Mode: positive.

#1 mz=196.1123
95.088 2
107.049 9
128.061 5
130.060 2
135.044 16
135.085 2
138.087 2
152.064 11
154.078 63 C12H10+•
155.083 9
165.069 13 C13H9+ loss of CH5N
166.069 7
167.083 8
168.088 3
176.975 2
180.081 23 C13H10N+ loss of CH4
181.089 59 C13H11N+•
182.092 11
183.097 4
189.914 2
194.095 9
196.113 100 C14H14N+ (precursor)
Interpretation: Ion formula probably C14H14N+. This spectrum alone may not be enough to confirm it. (p = 0.53). It comes off at 4.6 min.

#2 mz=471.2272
182.096 100 C13H12N+
183.099 11
187.151 3
198.091 13 C13H12NO+
210.090 3
272.126 3
Interpretation: Ion formula probably C29H31N2O4+. (p = 0.64). It comes off at 4.9 min.
Candidates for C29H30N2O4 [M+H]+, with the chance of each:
CN(CCC1CCc2c(cccc2C(=O)C(=O)O)C1)C(=O)CN(c1ccccc1)c1ccccc1, p=15%
none of these, p=85%

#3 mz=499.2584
196.112 37 C14H14N+
197.115 6
210.128 100 C15H16N+
211.131 17
499.258 24 C31H35N2O4+ (precursor)
Interpretation: C31H35N2O4+; most likely C31H34N2O4 as [M+H]+. No structure assigned. (p = 0.87). It comes off at 4.7 min.
Candidates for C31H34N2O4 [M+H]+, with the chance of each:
CN(C)c1ccc(-c2ccc(CN(C(=O)C3CCCCC3)c3cccc(C=CC(=O)OO)c3)cc2)cc1 (in silico), p=11%
COC(=O)C=Cc1cccc(N(Cc2ccc(-c3ccc(N(C)C)cc3)cc2)C(=O)C2CCOCC2)c1, p=7%
none of these, p=82%

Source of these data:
Organism: Mus musculus
Instrument: impact
Extract: methanol-water (1:1)
Health: healthy
Method: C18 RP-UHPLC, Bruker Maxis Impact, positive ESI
Material: caecum tissue
Data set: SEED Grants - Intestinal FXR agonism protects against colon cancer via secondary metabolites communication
Tags: SEED Grants, Mouse, GNPS, Metabolomics
